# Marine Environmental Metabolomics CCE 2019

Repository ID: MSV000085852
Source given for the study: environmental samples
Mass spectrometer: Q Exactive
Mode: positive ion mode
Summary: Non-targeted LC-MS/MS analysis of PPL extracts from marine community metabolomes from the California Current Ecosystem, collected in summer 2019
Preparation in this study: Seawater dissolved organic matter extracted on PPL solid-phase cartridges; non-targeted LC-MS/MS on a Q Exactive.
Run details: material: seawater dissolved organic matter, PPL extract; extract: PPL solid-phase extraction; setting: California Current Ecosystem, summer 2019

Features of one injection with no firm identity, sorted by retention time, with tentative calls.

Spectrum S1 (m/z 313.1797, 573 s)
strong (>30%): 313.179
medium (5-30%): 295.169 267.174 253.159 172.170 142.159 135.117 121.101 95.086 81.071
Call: Precursor loses CH2O2 to 267.174, C2H4O2 to 253.159. Fragments with one fitting formula: 142.159 C9H20N+, 135.117 C10H15+, 121.101 C9H13+, 95.086 C7H11+, 81.071 C6H9+. No confident formula. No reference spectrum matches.

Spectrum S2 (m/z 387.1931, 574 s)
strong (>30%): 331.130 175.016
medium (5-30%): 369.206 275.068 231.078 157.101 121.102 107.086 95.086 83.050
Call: Tentative composition C21H32KO4+. This scan alone may not settle the call.

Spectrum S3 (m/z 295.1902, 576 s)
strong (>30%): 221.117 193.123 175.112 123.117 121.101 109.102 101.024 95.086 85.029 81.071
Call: Likely formula C17H26O4 ([M+H]+, ion C17H27O4+). This scan alone may not settle the call.
Assigned peaks: 81.071 C6H9+; 85.029 C4H5O2+; 95.086 C7H11+; 101.024 C4H5O3+; 109.102 C8H13+; 121.101 C9H13+; 123.117 C9H15+; 175.112 C12H15O+; 193.123 C12H17O2+

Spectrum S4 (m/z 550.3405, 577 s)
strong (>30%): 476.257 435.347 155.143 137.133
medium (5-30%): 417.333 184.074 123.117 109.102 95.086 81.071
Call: Likely formula C27H48O8S ([M+NH4]+, ion C27H52NO8S+).
Assigned peaks: 81.071 C6H9+; 95.086 C7H11+; 109.102 C8H13+; 123.117 C9H15+; 137.133 C10H17+; 155.143 C10H19O+; 184.074 C9H12O4+•

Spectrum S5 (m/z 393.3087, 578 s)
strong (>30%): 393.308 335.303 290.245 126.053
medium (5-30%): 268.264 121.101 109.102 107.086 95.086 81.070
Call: Tentative composition C21H42N2NaO3+. Likely class: Carboxylic acids and derivatives.
Assigned peaks: 81.070 C6H9+; 95.086 C7H11+; 107.086 C8H11+; 109.102 C8H13+; 121.101 C9H13+; 126.053 C4H9NNaO2+; 268.264 C17H34NO+; 393.308 C21H42N2NaO3+ precursor

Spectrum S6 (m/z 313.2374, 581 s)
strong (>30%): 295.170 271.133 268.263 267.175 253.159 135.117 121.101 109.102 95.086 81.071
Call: Likely formula C18H32O4 ([M+H]+, ion C18H33O4+).
Assigned peaks: 81.071 C6H9+; 95.086 C7H11+; 109.102 C8H13+; 121.101 C9H13+; 135.117 C10H15+

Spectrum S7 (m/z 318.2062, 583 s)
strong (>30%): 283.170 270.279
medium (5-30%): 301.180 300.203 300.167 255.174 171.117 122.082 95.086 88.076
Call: The ion is C19H28NO3+.
Assigned peaks: 95.086 C7H11+; 171.117 C13H15+; 255.174 C18H23O+ (CH5NO2 lost); 283.170 C19H23O2+ (H2O + NH3 lost); 301.180 C19H25O3+ (NH3 lost)

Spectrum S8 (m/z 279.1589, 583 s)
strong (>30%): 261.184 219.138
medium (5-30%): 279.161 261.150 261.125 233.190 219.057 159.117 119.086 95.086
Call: Likely formula C16H22O4 ([M+H]+, ion C16H23O4+).
Assigned peaks: 95.086 C7H11+; 119.086 C9H11+; 219.138 C14H19O2+ (C2H4O2 lost); 261.150 C16H21O3+ (H2O lost); 279.161 C16H23O4+ precursor

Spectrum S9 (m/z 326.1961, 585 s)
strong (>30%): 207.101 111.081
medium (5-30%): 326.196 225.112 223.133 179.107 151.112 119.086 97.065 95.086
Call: Likely formula C17H24O5 ([M+NH4]+, ion C17H28NO5+).
Assigned peaks: 95.086 C7H11+; 97.065 C6H9O+; 111.081 C7H11O+; 119.086 C9H11+; 151.112 C10H15O+; 179.107 C11H15O2+; 207.101 C12H15O3+; 326.196 C17H28NO5+ precursor

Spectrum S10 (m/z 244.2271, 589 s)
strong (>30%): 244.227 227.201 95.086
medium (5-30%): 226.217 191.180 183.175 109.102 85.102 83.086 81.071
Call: [M+H]+ of C14H29NO2; a weak lead is N-lauroylethanolamine, CCCCCCCCCCCC(=O)NCCO or something close to it.
Possible structures for C14H29NO2 [M+H]+ (probability): N-lauroylethanolamine, CCCCCCCCCCCC(=O)NCCO (51%); N-(3-hydroxypropyl)undecanamide, CCCCCCCCCCC(=O)NCCCO (11%); 2-aminoethyl dodecanoate, CCCCCCCCCCCC(=O)OCCN (5%); something else (33%)
Assigned peaks: 81.071 C6H9+; 83.086 C6H11+; 85.102 C6H13+; 95.086 C7H11+; 109.102 C8H13+; 183.175 C12H23O+ (C2H7NO lost); 191.180 C14H23+ (2 H2O + NH3 lost); 226.217 C14H28NO+ (H2O lost); 227.201 C14H27O2+ (NH3 lost); 244.227 C14H30NO2+ precursor

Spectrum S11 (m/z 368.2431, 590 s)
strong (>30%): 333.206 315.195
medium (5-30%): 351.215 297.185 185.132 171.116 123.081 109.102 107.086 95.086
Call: The ion is C20H34NO5+. May be an in-source fragment.
Assigned peaks: 95.086 C7H11+; 107.086 C8H11+; 109.102 C8H13+; 123.081 C8H11O+; 185.132 C14H17+

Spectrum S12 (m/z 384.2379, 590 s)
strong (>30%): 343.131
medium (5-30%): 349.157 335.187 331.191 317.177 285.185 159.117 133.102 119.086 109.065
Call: Likely formula C20H30O6 ([M+NH4]+, ion C20H34NO6+).
Assigned peaks: 109.065 C7H9O+; 119.086 C9H11+; 285.185 C19H25O2+ (CH9NO4 lost); 317.177 C19H25O4+ (CH9NO2 lost); 331.191 C20H27O4+ (2 H2O + NH3 lost); 335.187 C19H27O5+ (CH7NO lost)

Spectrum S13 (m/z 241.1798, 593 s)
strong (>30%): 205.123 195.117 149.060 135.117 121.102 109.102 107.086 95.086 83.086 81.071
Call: The ion is C14H25O3+.
Assigned peaks: 81.071 C6H9+; 83.086 C6H11+; 95.086 C7H11+; 107.086 C8H11+; 109.102 C8H13+; 121.102 C9H13+; 135.117 C10H15+

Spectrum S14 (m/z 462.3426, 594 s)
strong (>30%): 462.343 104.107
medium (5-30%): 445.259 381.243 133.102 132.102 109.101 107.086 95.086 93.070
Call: [M+H]+ of C24H47NO7; a weak lead is LDGCC 14:0, CCCCCCCCCCCCCC(=O)OCC(O)COC(OCC[N+](C)(C)C)C(=O)[O-] or something close to it.
Possible structures for C24H47NO7 [M+H]+ (probability): LDGCC 14:0, CCCCCCCCCCCCCC(=O)OCC(O)COC(OCC[N+](C)(C)C)C(=O)[O-] (43%); something else (57%)
Assigned peaks: 93.070 C7H9+; 95.086 C7H11+; 104.107 C5H14NO+; 107.086 C8H11+; 109.101 C8H13+; 132.102 C6H14NO2+; 462.343 C24H48NO7+ precursor

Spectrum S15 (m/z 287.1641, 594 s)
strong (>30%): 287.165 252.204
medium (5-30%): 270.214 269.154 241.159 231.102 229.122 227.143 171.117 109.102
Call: The ion is C18H23O3+.
Assigned peaks: 109.102 C8H13+; 171.117 C13H15+; 227.143 C16H19O+ (C2H4O2 lost); 229.122 C15H17O2+ (C3H6O lost); 231.102 C14H15O3+ (C4H8 lost); 241.159 C17H21O+ (CH2O2 lost); 269.154 C18H21O2+ (H2O lost); 287.165 C18H23O3+ precursor

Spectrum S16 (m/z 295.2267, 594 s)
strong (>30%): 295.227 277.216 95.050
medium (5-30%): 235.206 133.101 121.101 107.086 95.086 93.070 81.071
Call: The ion is C18H31O3+.
Assigned peaks: 81.071 C6H9+; 93.070 C7H9+; 95.050 C6H7O+; 95.086 C7H11+; 107.086 C8H11+; 121.101 C9H13+; 235.206 C16H27O+ (C2H4O2 lost); 295.227 C18H31O3+ precursor

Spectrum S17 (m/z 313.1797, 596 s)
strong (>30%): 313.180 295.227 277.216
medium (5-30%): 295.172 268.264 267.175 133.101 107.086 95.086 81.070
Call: The ion is C20H25O3+.
Assigned peaks: 81.070 C6H9+; 95.086 C7H11+; 107.086 C8H11+; 267.175 C19H23O+ (CH2O2 lost); 313.180 C20H25O3+ precursor

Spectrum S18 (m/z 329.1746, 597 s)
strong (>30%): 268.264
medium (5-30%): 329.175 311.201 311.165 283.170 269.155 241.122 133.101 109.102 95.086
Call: The ion is C20H25O4+. Much of the strong signal is not assigned to this ion.

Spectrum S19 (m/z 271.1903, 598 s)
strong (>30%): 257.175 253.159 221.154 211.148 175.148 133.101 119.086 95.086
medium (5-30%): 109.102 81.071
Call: Likely formula C15H26O4 ([M+H]+, ion C15H27O4+).
Assigned peaks: 81.071 C6H9+; 95.086 C7H11+; 109.102 C8H13+; 119.086 C9H11+; 175.148 C13H19+ (C2H8O4 lost); 221.154 C14H21O2+ (CH6O2 lost)

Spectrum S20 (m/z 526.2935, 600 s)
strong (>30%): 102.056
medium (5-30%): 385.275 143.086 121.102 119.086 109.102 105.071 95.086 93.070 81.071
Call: A weak lead: LPE 22:6, C27H44NO7P, [M+H]+.
Assigned peaks: 81.071 C6H9+; 93.070 C7H9+; 95.086 C7H11+; 102.056 C4H8NO2+; 105.071 C8H9+; 109.102 C8H13+; 119.086 C9H11+; 121.102 C9H13+; 143.086 C11H11+; 385.275 C25H37O3+

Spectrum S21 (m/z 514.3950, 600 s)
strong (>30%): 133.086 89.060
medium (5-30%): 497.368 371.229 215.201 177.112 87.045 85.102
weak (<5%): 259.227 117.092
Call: [M+NH4]+ of C25H52O9; best candidate, uncertain: CCCCCCCCCOCCOCCOCCOCCOCCOCCOCCOCCO.
Possible structures for C25H52O9 [M+NH4]+ (probability): CCCCCCCCCOCCOCCOCCOCCOCCOCCOCCOCCO (65%); something else (35%)
Assigned peaks: 85.102 C6H13+; 87.045 C4H7O2+; 89.060 C4H9O2+; 117.092 C6H13O2+; 177.112 C8H17O4+; 215.201 C13H27O2+; 259.227 C15H31O3+; 371.229 C16H35O9+

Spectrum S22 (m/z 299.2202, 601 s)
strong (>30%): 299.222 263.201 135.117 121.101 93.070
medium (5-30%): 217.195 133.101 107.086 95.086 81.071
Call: Precursor loses 2 H2O to 263.201. Fragments with one fitting formula: 135.117 C10H15+, 121.101 C9H13+, 107.086 C8H11+, 95.086 C7H11+, 93.070 C7H9+, 81.071 C6H9+. No confident formula. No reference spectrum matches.

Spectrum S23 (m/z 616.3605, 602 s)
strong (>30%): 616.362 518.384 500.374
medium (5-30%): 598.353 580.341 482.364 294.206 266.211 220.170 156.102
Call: Precursor loses H2O to 598.353, 2 H2O to 580.341, H3PO4 to 518.384. Fragments with one fitting formula: 156.102 C8H14NO2+. No confident formula. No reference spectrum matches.

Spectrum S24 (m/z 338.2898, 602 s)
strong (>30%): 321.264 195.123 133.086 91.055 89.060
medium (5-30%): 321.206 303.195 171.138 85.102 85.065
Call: Likely formula C17H36O5 ([M+NH4]+, ion C17H40NO5+). Likely class: Organooxygen compounds. This scan alone may not settle the call.
Possible structures for C17H36O5 [M+NH4]+ (probability): 2-[2-[2-(2-nonoxyethoxy)ethoxy]ethoxy]ethanol, CCCCCCCCCOCCOCCOCCOCCO (24%); something else (76%)
Assigned peaks: 85.065 C5H9O+; 85.102 C6H13+; 91.055 C7H7+; 171.138 C10H19O2+; 195.123 C8H19O5+

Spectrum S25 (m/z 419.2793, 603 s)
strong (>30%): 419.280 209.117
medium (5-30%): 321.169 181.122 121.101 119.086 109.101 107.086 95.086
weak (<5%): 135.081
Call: Likely smenopyrone, CCc1oc(C(C)C(O)C(C)C2=C(C)C(=O)C(C)C(C(C)CC)O2)c(C)c(=O)c1C or a close isomer (C25H38O5, [M+H]+).
Possible structures for C25H38O5 [M+H]+ (probability): smenopyrone, CCc1oc(C(C)C(O)C(C)C2=C(C)C(=O)C(C)C(C(C)CC)O2)c(C)c(=O)c1C (38%); something else (62%)
Assigned peaks: 95.086 C7H11+; 107.086 C8H11+; 109.101 C8H13+; 119.086 C9H11+; 121.101 C9H13+; 135.081 C9H11O+; 181.122 C11H17O2+; 209.117 C12H17O3+; 419.280 C25H39O5+ precursor

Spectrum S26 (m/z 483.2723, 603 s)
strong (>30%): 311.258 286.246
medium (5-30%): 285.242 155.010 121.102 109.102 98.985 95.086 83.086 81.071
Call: The ion is C22H44O9P+.

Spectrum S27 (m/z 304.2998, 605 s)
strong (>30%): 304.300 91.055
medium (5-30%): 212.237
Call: [M]+ of C21H38N: Benzododecinium, CCCCCCCCCCCC[N+](C)(C)Cc1ccccc1, or an isomer much like it. Likely class: Benzene and substituted derivatives.
Possible structures for C21H38N [M]+ (probability): Benzododecinium, CCCCCCCCCCCC[N+](C)(C)Cc1ccccc1 (97%); something else (3%)
Assigned peaks: 91.055 C7H7+; 212.237 C14H30N+ (C7H8 lost); 304.300 C21H38N+ precursor

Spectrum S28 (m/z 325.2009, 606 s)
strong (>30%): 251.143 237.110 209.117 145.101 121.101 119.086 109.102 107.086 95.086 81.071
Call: Likely formula C18H28O5 ([M+H]+, ion C18H29O5+).
Possible structures for C18H28O5 [M+H]+ (probability): Hynapene A, CC1CC(C)C2C(C1)C(O)C(O)C(C)C2(O)C=CC=CC(=O)O (7%); CC12CCC(O)CC1=CC(O)C1C2OCC2(C)C(O)C(O)CC12 (6%); something else (87%)
Assigned peaks: 81.071 C6H9+; 95.086 C7H11+; 107.086 C8H11+; 109.102 C8H13+; 119.086 C9H11+; 121.101 C9H13+; 209.117 C12H17O3+

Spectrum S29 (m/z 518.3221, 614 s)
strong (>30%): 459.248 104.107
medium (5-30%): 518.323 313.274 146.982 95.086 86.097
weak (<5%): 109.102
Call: Probably LPC 16:0, C24H50NO7P, as [M+Na]+.
Assigned peaks: 86.097 C5H12N+; 95.086 C7H11+; 104.107 C5H14NO+; 109.102 C8H13+; 146.982 C2H5NaO4P+; 313.274 C19H37O3+; 518.323 C24H50NNaO7P+ precursor

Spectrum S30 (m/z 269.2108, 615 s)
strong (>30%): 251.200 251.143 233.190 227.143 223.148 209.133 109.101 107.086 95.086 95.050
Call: Tentative composition C16H29O3+.
Assigned peaks: 95.050 C6H7O+; 95.086 C7H11+; 107.086 C8H11+; 109.101 C8H13+; 233.190 C16H25O+ (2 H2O lost)

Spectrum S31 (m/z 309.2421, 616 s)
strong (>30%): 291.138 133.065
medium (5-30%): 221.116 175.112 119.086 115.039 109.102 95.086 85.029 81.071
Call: The ion is C19H33O3+. This scan alone may not settle the call.
Assigned peaks: 81.071 C6H9+; 85.029 C4H5O2+; 95.086 C7H11+; 109.102 C8H13+; 115.039 C5H7O3+; 119.086 C9H11+; 133.065 C9H9O+

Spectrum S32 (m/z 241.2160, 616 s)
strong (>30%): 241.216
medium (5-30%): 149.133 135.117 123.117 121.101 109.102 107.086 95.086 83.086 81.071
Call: Likely formula C15H28O2 ([M+H]+, ion C15H29O2+).
Assigned peaks: 81.071 C6H9+; 83.086 C6H11+; 95.086 C7H11+; 107.086 C8H11+; 109.102 C8H13+; 121.101 C9H13+; 123.117 C9H15+; 241.216 C15H29O2+ precursor

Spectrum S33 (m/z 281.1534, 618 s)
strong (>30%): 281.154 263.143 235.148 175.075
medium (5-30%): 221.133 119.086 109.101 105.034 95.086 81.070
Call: Likely formula C19H20O2 ([M+H]+, ion C19H21O2+).
Assigned peaks: 81.070 C6H9+; 95.086 C7H11+; 105.034 C7H5O+; 109.101 C8H13+; 119.086 C9H11+; 175.075 C11H11O2+; 221.133 C17H17+ (C2H4O2 lost); 235.148 C18H19+ (CH2O2 lost); 281.154 C19H21O2+ precursor

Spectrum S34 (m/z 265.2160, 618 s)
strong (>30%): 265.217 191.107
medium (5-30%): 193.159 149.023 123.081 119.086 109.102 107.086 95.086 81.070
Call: The ion is C17H29O2+.
